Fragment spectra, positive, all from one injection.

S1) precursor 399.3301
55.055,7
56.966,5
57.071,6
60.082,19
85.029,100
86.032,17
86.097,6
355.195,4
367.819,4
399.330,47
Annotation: Ion formula probably C23H44NO4+. The selected precursor is its M+1 isotope peak. (p = 0.62). Retention time: 9.0 min.

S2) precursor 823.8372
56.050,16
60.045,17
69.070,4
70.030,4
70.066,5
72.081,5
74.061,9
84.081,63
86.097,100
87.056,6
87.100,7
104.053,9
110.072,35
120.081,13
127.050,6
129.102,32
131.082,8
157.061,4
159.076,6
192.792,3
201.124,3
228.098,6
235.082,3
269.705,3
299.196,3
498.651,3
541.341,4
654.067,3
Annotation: Formula: undetermined. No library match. Retention time: 5.0 min.

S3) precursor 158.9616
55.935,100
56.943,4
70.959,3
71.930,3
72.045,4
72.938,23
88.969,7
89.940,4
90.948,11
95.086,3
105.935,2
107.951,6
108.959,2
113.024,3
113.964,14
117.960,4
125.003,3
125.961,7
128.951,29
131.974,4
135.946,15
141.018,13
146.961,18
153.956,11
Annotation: Likely inorganic or metal-containing ion. (p = 0.80). Retention time: 18.0 min.

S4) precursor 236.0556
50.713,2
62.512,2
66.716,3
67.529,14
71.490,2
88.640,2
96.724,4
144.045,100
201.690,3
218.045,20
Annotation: C11H10NO5+; most likely C11H9NO5 as [M+H]+. No structure assigned. (p = 0.73). Retention time: 5.1 min.
Peaks:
144.045: C9H6NO+ (loss of C2H4O4)
218.045: C11H8NO4+ (loss of H2O)

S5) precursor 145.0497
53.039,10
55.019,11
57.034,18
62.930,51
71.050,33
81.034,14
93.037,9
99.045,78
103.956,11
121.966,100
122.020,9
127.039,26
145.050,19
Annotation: Ion formula C6H9O4+; adduct and structure open. (p = 0.99). Retention time: 10.3 min.
Peaks:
53.039: C4H5+ (loss of C2H4O4)
55.019: C3H3O+ (loss of C3H6O3)
57.034: C3H5O+ (loss of C3H4O3)
71.050: C4H7O+ (loss of C2H2O3)
81.034: C5H5O+ (loss of CH2O2 + H2O)
99.045: C5H7O2+ (loss of CH2O2)
127.039: C6H7O3+ (loss of H2O)
145.050: precursor

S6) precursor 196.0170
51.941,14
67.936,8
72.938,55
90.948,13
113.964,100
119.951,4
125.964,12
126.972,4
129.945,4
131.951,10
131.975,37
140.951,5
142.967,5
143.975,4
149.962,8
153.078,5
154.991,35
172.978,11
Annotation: Likely inorganic or metal-containing ion. (p = 0.80). Retention time: 14.3 min.

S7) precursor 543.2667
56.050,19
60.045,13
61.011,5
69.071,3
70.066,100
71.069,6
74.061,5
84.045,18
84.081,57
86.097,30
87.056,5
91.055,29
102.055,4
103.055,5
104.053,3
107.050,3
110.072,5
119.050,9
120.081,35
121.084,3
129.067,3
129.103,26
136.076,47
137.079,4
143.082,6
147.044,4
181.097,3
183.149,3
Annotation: Candidate ion formulas, none certain: C24H39N4O10+ (92% of fragment height). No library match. Retention time: 4.8 min.

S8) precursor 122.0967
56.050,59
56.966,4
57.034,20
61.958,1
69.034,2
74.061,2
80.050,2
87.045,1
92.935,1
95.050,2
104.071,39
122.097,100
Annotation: Tentatively Phenethylamine, NCCc1ccccc1 (C8H11N, [M+H]+). Class: Benzene and substituted derivatives. (p = 0.53). Retention time: 4.3 min.
Peaks:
56.050: C3H6N+ (loss of C5H6)
122.097: precursor
Possible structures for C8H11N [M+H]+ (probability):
Phenethylamine, NCCc1ccccc1 0.53
something else 0.47

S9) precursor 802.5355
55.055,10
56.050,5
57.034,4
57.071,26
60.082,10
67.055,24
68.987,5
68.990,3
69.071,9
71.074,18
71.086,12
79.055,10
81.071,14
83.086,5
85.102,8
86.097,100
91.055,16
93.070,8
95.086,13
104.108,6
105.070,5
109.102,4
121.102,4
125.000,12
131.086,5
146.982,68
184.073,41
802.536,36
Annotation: Ion formula C44H78NNaO8P+; adduct and structure open. Class: Glycerophospholipids. (p = 0.97). Retention time: 14.1 min.
Peaks:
55.055: C4H7+
56.050: C3H6N+
57.071: C4H9+
60.082: C3H10N+
67.055: C5H7+
69.071: C5H9+
71.086: C5H11+
79.055: C6H7+
81.071: C6H9+
83.086: C6H11+
85.102: C6H13+
86.097: C5H12N+
91.055: C7H7+
93.070: C7H9+
95.086: C7H11+
104.108: C5H14NO+
105.070: C8H9+
109.102: C8H13+
131.086: C10H11+
146.982: C2H5NaO4P+
802.536: precursor

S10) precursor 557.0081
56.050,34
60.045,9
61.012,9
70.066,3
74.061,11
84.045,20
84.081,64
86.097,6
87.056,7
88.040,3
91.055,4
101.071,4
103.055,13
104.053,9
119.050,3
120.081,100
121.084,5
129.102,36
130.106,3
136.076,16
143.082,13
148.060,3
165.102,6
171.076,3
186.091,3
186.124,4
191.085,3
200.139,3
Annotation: Formula: undetermined. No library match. Retention time: 4.7 min.

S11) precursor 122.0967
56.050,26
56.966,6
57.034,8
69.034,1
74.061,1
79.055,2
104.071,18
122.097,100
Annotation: Tentatively Phenethylamine, NCCc1ccccc1 (C8H11N, [M+H]+). Retention time: 6.1 min.

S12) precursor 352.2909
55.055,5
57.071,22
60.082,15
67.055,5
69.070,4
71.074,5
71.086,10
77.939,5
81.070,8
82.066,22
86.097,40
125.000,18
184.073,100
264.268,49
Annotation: Formula: undetermined. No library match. Retention time: 13.5 min.

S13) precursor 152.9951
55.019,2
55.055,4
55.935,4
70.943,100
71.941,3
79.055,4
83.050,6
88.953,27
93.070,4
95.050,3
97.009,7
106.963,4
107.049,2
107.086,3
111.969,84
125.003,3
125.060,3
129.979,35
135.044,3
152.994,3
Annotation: Likely inorganic or metal-containing ion. A better scan would help confirm this. (p = 0.78). Retention time: 16.5 min.

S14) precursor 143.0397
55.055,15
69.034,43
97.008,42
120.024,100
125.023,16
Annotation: Formula: undetermined. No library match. Retention time: 5.5 min.

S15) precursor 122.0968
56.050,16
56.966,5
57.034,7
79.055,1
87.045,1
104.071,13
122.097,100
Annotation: Tentatively Phenethylamine, NCCc1ccccc1 (C8H11N, [M+H]+). Retention time: 7.1 min.

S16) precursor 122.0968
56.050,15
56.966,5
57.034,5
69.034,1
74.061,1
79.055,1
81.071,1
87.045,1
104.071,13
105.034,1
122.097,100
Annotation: Tentatively Phenethylamine, NCCc1ccccc1 (C8H11N, [M+H]+). Retention time: 7.5 min.

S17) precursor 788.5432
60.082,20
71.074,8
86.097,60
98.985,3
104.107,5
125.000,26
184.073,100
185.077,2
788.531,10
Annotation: Probably PS 36:2, C42H78NO10P, as [M+H]+. (p = 0.83). Retention time: 12.4 min.
Peaks:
60.082: C3H10N+
86.097: C5H12N+
104.107: C5H14NO+
125.000: C2H6O4P+
184.073: C5H15NO4P+

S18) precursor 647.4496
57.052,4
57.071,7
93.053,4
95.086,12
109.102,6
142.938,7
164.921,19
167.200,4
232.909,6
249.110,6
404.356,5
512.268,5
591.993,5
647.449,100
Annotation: Formula: undetermined. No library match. Retention time: 15.3 min.

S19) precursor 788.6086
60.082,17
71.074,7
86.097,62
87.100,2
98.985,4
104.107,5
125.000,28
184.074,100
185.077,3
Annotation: Ion formula probably C44H85NO8P+. The selected precursor is its M+2 isotope peak. (p = 0.71). Retention time: 13.4 min.

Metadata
Species: Mus musculus
Instrument: Q Exactive
Preparation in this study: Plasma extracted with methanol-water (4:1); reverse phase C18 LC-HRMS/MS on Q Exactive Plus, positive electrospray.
Method: C18 positive, Q Exactive Plus
Extract: methanol-water (4:1)
Health: healthy
Strain: C57Bl/6j
Material: blood plasma
Treatment: antibiotics
Study: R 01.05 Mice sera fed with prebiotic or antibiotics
Tags: C57Bl/6, Mice, plasma
